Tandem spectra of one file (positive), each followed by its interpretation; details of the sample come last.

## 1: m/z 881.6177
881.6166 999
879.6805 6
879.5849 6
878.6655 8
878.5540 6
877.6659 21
Ion formula probably C44H90NaO15+. Another ion of the same compound would help confirm this. tR 455 s.

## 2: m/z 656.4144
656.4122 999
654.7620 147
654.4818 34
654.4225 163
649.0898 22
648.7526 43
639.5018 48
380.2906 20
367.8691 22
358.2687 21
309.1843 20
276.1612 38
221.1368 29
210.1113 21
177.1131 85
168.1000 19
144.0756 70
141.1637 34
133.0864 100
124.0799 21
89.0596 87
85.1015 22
Low-mass fragments fit 141.1637 C10H21+, 133.0864 C6H13O3+, 89.0596 C4H9O2+, 85.1015 C6H13+. Often a marker: 133.0864 (polyethylene glycol unit), 89.0596 (polyethylene glycol unit); isomers are possible. tR 462 s.

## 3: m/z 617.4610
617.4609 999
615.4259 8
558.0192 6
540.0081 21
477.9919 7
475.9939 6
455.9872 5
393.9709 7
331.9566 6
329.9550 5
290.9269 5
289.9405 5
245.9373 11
Ion formula probably C32H66NaO9+. Another ion of the same compound would help confirm this. tR 461 s.

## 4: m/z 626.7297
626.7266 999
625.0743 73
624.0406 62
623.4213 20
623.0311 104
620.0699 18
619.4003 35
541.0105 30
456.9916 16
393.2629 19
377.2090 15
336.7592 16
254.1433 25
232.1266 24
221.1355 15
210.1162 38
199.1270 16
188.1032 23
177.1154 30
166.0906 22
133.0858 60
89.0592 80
Low-mass fragments fit 133.0858 C6H13O3+, 89.0592 C4H9O2+. Often a marker: 133.0858 (polyethylene glycol unit), 89.0592 (polyethylene glycol unit); isomers are possible. tR 464 s.

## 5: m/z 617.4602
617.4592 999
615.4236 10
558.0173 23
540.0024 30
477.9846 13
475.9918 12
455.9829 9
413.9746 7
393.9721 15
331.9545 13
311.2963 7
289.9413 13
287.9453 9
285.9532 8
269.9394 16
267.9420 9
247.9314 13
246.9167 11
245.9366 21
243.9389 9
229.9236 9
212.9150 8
Ion formula probably C32H66NaO9+. Another ion of the same compound would help confirm this. tR 461 s.

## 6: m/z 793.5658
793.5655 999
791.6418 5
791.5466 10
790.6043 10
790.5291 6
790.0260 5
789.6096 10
Ion formula probably C40H82NaO13+. Another ion of the same compound would help confirm this. tR 455 s.

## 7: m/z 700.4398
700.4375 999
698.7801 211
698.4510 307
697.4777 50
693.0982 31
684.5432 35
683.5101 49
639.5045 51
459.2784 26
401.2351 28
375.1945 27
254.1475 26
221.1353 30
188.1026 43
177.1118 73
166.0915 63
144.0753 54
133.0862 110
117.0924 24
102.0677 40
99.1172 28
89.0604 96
Low-mass fragments fit 133.0862 C6H13O3+, 99.1172 C7H15+. Often a marker: 133.0862 (polyethylene glycol unit); isomers are possible. tR 461 s.

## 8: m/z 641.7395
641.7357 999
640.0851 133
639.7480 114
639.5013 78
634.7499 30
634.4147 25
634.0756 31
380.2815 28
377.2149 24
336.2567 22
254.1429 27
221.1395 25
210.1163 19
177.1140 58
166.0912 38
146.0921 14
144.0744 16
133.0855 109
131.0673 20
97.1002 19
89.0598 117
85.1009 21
Low-mass fragments fit 146.0921 C5H12N3O2+, 133.0855 C6H13O3+, 89.0598 C4H9O2+, 85.1009 C6H13+. Often a marker: 133.0855 (polyethylene glycol unit), 89.0598 (polyethylene glycol unit); isomers are possible. tR 463 s.

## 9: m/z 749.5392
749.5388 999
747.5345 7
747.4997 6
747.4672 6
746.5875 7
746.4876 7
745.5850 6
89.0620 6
Ion formula probably C38H78NaO12+. Another ion of the same compound would help confirm this. tR 459 s.

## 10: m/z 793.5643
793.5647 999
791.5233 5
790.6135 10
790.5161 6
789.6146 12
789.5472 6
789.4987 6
The ion is C40H82NaO13+. Another ion of the same compound would help confirm this. tR 457 s.

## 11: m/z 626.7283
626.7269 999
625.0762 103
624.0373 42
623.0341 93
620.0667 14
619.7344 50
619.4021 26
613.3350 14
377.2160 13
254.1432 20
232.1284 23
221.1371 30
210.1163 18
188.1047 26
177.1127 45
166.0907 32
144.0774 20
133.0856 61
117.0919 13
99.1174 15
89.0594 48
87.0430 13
Low-mass fragments fit 133.0856 C6H13O3+, 89.0594 C4H9O2+. Often a marker: 133.0856 (polyethylene glycol unit), 89.0594 (polyethylene glycol unit); isomers are possible. tR 465 s.

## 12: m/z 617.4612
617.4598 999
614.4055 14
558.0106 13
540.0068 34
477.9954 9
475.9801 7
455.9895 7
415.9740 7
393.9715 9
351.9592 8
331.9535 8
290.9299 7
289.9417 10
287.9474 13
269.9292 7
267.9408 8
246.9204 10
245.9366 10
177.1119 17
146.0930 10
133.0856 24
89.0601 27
Ion formula probably C32H66NaO9+. Another ion of the same compound would help confirm this. tR 463 s.

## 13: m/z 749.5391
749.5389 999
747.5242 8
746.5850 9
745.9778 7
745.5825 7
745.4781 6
Ion formula probably C38H78NaO12+. Another ion of the same compound would help confirm this. tR 458 s.

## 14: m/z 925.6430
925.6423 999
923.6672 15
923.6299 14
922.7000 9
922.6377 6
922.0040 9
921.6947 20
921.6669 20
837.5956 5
Ion formula probably C46H94NaO16+. Another ion of the same compound would help confirm this. tR 455 s.

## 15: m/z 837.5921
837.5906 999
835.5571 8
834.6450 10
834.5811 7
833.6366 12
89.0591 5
Ion formula probably C42H86NaO14+. Another ion of the same compound would help confirm this. tR 456 s.
